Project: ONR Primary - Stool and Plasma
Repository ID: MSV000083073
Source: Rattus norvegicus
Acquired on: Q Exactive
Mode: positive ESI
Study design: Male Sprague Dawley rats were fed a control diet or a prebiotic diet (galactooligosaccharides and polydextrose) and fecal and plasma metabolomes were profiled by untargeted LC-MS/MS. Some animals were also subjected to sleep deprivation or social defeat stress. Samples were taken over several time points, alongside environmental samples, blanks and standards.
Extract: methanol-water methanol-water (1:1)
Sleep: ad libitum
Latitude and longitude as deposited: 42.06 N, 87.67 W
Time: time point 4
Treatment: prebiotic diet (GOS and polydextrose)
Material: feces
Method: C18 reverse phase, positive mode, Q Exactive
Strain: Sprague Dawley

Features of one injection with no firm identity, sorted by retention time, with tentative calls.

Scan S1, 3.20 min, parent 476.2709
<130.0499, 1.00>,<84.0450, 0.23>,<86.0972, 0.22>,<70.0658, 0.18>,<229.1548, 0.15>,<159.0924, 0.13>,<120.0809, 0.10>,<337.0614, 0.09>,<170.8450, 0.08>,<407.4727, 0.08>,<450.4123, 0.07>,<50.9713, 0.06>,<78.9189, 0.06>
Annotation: Low-mass fragments fit 159.0924 C10H11N2+, 130.0499 C5H8NO3+, 120.0809 C8H10N+, 84.0450 C4H6NO+, 70.0658 C4H8N+.

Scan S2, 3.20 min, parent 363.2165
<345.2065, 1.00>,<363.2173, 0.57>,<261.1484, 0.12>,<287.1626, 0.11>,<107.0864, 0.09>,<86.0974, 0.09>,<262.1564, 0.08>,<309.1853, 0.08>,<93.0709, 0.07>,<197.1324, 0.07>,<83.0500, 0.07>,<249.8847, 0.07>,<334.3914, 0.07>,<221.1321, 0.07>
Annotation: C21H31O5+; most likely C21H30O5 as [M+H]+. No structure assigned.
Ranked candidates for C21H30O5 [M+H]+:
  Poststerone, CC(=O)C1CCC2(O)C3=CC(=O)C4CC(O)C(O)CC4(C)C3CCC12C, p=19%
  none of these, p=81%

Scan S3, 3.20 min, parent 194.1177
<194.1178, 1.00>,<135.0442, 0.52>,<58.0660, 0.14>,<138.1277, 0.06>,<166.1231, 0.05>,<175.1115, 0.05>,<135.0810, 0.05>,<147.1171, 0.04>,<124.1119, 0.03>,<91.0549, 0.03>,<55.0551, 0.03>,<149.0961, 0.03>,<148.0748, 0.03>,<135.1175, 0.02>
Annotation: [M]+ of C11H16NO2; best candidate, uncertain: (4-carboxyphenyl)methyl-trimethylazanium, C[N+](C)(C)Cc1ccc(C(=O)O)cc1.
Ranked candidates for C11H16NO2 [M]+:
  (4-carboxyphenyl)methyl-trimethylazanium, C[N+](C)(C)Cc1ccc(C(=O)O)cc1, p=52%
  (3-carboxyphenyl)methyl-trimethylazanium, C[N+](C)(C)Cc1cccc(C(=O)O)c1, p=6%
  none of these, p=42%

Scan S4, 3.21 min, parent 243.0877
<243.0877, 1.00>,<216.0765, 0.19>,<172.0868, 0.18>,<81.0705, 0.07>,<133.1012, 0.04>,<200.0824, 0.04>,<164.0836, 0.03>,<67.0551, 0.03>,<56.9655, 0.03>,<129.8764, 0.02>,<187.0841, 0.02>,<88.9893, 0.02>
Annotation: [M+H]+ of C12H10N4O2, probably lumichrome, Cc1cc2nc3[nH]c(=O)[nH]c(=O)c3nc2cc1C. Likely class: Pteridines and derivatives.
Ranked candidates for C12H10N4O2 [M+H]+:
  lumichrome, Cc1cc2nc3[nH]c(=O)[nH]c(=O)c3nc2cc1C, p=86%
  none of these, p=14%

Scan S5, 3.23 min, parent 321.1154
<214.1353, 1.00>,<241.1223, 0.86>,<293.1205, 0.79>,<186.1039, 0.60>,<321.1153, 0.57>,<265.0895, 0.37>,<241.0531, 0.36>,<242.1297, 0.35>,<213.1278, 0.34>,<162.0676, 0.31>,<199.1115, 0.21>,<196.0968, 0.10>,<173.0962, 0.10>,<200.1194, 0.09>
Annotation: Formula candidates: C17H21O4S+ (score 0.56, explains 75%). Mass differences fit CO to 293.1205.

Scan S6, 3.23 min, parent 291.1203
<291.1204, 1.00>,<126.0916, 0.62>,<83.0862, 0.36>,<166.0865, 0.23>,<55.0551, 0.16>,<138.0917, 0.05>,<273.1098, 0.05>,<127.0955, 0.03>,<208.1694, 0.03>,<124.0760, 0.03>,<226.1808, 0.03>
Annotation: Best ion formula, uncertain: C14H20NaO5+. A better scan would help confirm this.

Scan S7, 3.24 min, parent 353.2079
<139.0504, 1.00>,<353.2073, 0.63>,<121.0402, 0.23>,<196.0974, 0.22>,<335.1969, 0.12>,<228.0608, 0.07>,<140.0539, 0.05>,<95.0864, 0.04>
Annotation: Formula candidates: C18H29N2O5+ (score 0.66, explains 70%). If right, neutral C18H28N2O5, [M+H]+. Low-mass fragments fit 139.0504 C6H7N2O2+.

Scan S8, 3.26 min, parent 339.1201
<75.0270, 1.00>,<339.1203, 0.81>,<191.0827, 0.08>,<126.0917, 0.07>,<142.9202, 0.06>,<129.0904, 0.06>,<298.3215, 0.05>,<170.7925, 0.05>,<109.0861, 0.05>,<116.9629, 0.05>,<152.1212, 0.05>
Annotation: Composition C18H20NaO5+; not identified further. This ion alone may not settle the call.

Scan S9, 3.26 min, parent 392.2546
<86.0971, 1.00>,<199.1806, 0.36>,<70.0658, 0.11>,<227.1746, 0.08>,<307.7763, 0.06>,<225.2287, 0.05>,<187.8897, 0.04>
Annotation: Tentatively Leu-Leu-Phe, CC(C)CC(N)C(=O)NC(CC(C)C)C(=O)NC(Cc1ccccc1)C(=O)O or a related isomer (C21H33N3O4, [M+H]+). Likely class: Polypeptides.
Ranked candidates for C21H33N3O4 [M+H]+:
  Leu-Leu-Phe, CC(C)CC(N)C(=O)NC(CC(C)C)C(=O)NC(Cc1ccccc1)C(=O)O, p=21%
  Ile-Leu-Phe, CCC(C)C(N)C(=O)NC(CC(C)C)C(=O)NC(Cc1ccccc1)C(=O)O, p=5%
  Leu-Ile-Phe, CCC(C)C(NC(=O)C(N)CC(C)C)C(=O)NC(Cc1ccccc1)C(=O)O, p=5%
  Ile-Ile-Phe, CCC(C)C(N)C(=O)NC(C(=O)NC(Cc1ccccc1)C(=O)O)C(C)CC, p=4%
  none of these, p=65%

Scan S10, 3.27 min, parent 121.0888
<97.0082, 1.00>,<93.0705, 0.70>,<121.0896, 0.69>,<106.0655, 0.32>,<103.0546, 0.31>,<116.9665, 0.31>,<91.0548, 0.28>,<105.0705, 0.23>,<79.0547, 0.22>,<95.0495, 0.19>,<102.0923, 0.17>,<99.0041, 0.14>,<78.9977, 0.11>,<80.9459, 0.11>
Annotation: Low-mass fragments fit 106.0655 C7H8N+, 105.0705 C8H9+, 93.0705 C7H9+, 91.0548 C7H7+, 79.0547 C6H7+.

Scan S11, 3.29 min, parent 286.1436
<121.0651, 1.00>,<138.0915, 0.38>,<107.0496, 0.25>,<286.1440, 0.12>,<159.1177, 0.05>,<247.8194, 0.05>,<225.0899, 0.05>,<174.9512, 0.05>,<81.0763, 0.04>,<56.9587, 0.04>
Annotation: [M+H]+ of C17H19NO3, probably 3-(4-hydroxyphenyl)-N-[2-(4-hydroxyphenyl)ethyl]propanamide, O=C(CCc1ccc(O)cc1)NCCc1ccc(O)cc1. Likely class: Phenols.
Ranked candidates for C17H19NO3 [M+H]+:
  3-(4-hydroxyphenyl)-N-[2-(4-hydroxyphenyl)ethyl]propanamide, O=C(CCc1ccc(O)cc1)NCCc1ccc(O)cc1, p=72%
  none of these, p=28%

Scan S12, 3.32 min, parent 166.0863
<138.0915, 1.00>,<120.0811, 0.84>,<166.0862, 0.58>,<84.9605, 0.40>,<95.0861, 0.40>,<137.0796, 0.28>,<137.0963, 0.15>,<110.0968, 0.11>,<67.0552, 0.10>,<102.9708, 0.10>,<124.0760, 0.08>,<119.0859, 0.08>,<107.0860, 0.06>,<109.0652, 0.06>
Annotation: C9H12NO2+; most likely C9H11NO2 as [M+H]+. No structure assigned.
Ranked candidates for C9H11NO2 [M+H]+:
  Phenylalanine, NC(Cc1ccccc1)C(=O)O, p=31%
  none of these, p=69%

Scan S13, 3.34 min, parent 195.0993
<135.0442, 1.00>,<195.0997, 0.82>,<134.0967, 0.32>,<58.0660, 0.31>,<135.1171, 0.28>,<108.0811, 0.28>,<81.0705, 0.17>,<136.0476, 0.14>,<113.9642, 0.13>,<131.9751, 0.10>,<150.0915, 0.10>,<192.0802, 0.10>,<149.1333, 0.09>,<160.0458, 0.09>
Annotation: Best ion formula, uncertain: C7H11N6O+. May be an in-source fragment.

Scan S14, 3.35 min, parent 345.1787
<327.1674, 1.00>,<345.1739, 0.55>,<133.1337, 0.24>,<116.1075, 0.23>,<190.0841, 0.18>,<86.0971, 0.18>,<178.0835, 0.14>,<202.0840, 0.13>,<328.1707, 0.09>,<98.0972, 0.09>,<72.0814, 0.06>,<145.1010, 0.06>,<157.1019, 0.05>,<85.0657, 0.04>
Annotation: Low-mass fragments fit 133.1337 C6H17N2O+, 116.1075 C6H14NO+, 98.0972 C6H12N+, 86.0971 C5H12N+, 72.0814 C4H10N+.

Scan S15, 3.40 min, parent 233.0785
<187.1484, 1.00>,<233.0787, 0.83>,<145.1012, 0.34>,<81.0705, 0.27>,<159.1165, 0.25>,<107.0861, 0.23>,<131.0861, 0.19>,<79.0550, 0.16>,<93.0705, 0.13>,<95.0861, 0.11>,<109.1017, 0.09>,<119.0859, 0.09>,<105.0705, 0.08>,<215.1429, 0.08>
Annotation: C11H14NaO4+; most likely C11H14O4 as [M+Na]+. No structure assigned.
Ranked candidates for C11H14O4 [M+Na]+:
  COc1ccc(CCC(=O)O)cc1OC, p=13%
  none of these, p=87%

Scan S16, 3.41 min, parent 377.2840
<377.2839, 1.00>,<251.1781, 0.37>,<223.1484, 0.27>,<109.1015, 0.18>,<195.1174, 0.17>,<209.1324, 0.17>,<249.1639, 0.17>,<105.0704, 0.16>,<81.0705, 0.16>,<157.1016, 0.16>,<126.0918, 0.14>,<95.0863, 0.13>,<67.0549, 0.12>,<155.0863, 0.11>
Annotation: Low-mass fragments fit 157.1016 C12H13+, 126.0918 C7H12NO+, 109.1015 C8H13+, 105.0704 C8H9+, 81.0705 C6H9+.

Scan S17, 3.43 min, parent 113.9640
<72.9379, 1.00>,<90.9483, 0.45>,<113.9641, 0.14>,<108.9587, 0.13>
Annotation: Likely iron adduct ion: FeC2H4NO+.

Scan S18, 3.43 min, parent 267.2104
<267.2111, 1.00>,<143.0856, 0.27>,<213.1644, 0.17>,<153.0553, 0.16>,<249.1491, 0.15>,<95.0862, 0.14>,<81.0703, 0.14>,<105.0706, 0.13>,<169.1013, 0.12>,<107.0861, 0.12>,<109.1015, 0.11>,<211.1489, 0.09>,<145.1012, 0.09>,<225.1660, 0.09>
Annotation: Best ion formula, uncertain: C20H27+.
Ranked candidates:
  Communic acid, C=CC(C)=CCC1C(=C)CCC2C(C)(C(=O)O)CCCC12C as [M+H-2H2O]+, p=8%
  CCCCC1=C2C=CC=CC2(C)CC23CC2CCC=C13 as [M+H]+, p=4%
  none of these, p=88%

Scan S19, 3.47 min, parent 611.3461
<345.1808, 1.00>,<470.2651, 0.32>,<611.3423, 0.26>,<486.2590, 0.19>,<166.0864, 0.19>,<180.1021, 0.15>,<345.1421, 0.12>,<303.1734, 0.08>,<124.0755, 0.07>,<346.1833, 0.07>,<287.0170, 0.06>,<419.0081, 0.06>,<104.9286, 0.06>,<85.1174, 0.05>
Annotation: C33H47N4O7+; most likely C33H46N4O7 as [M+H]+. No structure assigned. Likely class: Tetrapyrroles and derivatives.
Ranked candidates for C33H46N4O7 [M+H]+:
  CCC1C(C=C2NC(Cc3[nH]c(CC4NC(=O)C(C(C)O)=C4C)c(C)c3CCC(=O)O)=C(CCC(=O)O)C2C)NC(=O)C1C, p=9%
  CCC1C(CC2=NC(Cc3[nH]c(CC4NC(=O)C(CCO)=C4C)c(C)c3CCC(=O)O)C(CCC(=O)O)=C2C)NC(=O)C1C (in silico), p=7%
  CCC1=C(C)C(Cc2[nH]c(Cc3[nH]c(CC4NC(=O)C(C)C4CCO)c(C)c3CCC(=O)O)c(CCC(=O)O)c2C)NC1=O (in silico), p=4%
  none of these, p=80%

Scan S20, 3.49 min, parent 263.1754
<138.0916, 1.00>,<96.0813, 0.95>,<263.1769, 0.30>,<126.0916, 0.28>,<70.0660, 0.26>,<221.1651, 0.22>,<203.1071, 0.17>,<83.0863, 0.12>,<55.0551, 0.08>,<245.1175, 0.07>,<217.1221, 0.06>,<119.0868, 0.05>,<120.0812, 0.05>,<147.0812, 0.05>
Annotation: Best ion formula, uncertain: C15H23N2O2+.

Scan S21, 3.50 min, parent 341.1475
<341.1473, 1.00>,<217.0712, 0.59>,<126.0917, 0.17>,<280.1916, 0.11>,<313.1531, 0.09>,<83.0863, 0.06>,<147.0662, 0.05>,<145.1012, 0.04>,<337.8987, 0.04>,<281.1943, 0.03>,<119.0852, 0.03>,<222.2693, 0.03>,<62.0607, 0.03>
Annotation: Best ion formula, uncertain: C17H22N2NaO4+. A better scan would help confirm this.

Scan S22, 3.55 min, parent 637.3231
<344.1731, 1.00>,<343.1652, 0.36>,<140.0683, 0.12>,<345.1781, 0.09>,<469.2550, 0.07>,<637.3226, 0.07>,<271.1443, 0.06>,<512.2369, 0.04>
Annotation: Best ion formula, uncertain: C34H45N4O8+. This ion alone may not settle the call.

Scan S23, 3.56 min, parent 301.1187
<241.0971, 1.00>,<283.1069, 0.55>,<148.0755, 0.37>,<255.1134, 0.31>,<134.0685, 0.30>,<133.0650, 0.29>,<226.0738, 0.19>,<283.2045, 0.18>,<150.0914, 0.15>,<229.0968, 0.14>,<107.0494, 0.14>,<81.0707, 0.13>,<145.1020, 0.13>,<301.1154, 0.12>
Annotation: C16H17N2O4+; most likely C16H16N2O4 as [M+H]+. No structure assigned.

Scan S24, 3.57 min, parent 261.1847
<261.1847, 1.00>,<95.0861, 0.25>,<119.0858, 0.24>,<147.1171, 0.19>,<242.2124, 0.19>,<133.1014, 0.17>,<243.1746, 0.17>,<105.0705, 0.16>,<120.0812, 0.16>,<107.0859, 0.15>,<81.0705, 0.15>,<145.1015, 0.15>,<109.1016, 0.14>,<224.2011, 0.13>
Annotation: Mass differences fit H2O to 243.1746. Low-mass fragments fit 147.1171 C11H15+, 133.1014 C10H13+, 119.0858 C9H11+, 105.0705 C8H9+, 95.0861 C7H11+.

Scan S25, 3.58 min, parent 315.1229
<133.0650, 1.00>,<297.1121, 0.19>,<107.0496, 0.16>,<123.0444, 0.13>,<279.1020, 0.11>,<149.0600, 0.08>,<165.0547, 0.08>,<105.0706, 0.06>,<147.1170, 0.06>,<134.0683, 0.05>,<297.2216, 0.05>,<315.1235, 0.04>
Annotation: Tentatively 6-Hydroxyenterolactone, O=C1OCC(Cc2cccc(O)c2)C1Cc1cc(O)ccc1O or a related isomer (C18H18O5, [M+H]+). Likely class: Furanoid lignans.
Ranked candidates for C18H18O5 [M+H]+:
  5-Hydroxyenterolactone, O=C1OCC(Cc2cccc(O)c2)C1Cc1cc(O)cc(O)c1, p=26%
  4'-Hydroxyenterolactone, O=C1OCC(Cc2ccc(O)c(O)c2)C1Cc1cccc(O)c1, p=10%
  4-Hydroxyenterolactone, O=C1OCC(Cc2cccc(O)c2)C1Cc1ccc(O)c(O)c1, p=8%
  6'-Hydroxyenterolactone, O=C1OCC(Cc2cc(O)ccc2O)C1Cc1cccc(O)c1, p=4%
  6-Hydroxyenterolactone, O=C1OCC(Cc2cccc(O)c2)C1Cc1cc(O)ccc1O, p=4%
  none of these, p=48%

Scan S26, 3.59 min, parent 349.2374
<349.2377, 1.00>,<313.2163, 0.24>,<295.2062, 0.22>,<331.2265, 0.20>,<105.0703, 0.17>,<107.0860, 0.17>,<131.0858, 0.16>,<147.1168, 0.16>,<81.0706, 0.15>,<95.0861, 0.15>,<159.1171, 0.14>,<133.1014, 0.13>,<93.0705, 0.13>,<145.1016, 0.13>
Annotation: Tentatively Alfadolone, CC12CC(=O)C3C(CCC4CC(O)CCC43C)C1CCC2C(=O)CO or a related isomer (C21H32O4, [M+H]+).
Ranked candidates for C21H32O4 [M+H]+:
  Alfadolone, CC12CC(=O)C3C(CCC4CC(O)CCC43C)C1CCC2C(=O)CO, p=30%
  CC(=O)C1(O)CCC2C3CCC4CC(O)CCC4(C)C3C(=O)CC21C, p=20%
  CC(=O)C1CCC2C3CCC4CC(O)C(O)CC4(C)C3C(=O)CC12C, p=7%
  none of these, p=43%

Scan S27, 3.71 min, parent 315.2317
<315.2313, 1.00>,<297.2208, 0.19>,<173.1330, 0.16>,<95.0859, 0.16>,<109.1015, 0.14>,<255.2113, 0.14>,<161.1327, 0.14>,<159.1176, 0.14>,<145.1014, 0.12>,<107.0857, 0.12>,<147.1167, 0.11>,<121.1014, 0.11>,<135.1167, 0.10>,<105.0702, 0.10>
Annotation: Composition C21H31O2+; not identified further.
Ranked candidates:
  Alfaxalone, CC(=O)C1CCC2C3CCC4CC(O)CCC4(C)C3C(=O)CC12C as [M+H-H2O]+, p=18%
  7alpha-hydroxypregnenolone, CC(=O)C1CCC2C3C(O)C=C4CC(O)CCC4(C)C3CCC12C as [M+H-H2O]+, p=9%
  5beta-pregn-11-ene-3,20-dione, CC(=O)C1CCC2C3CCC4CC(=O)CCC4(C)C3C=CC12C as [M+H]+, p=8%
  5beta-dihydrodeoxycorticosterone, CC12CCC(=O)CC1CCC1C2CCC2(C)C(C(=O)CO)CCC12 as [M+H-H2O]+, p=4%
  none of these, p=61%

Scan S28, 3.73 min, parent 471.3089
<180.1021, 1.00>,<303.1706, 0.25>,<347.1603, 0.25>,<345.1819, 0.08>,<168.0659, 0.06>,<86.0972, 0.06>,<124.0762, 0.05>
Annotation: Low-mass fragments fit 168.0659 C8H10NO3+, 124.0762 C7H10NO+, 86.0972 C5H12N+.

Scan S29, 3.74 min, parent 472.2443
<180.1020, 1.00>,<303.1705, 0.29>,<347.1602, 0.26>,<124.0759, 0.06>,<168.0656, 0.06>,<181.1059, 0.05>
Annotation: Formula candidates: C25H34N3O6+ (score 0.53, explains 90%). If right, neutral C25H33N3O6, [M+H]+. Low-mass fragments fit 168.0656 C8H10NO3+, 124.0759 C7H10NO+.
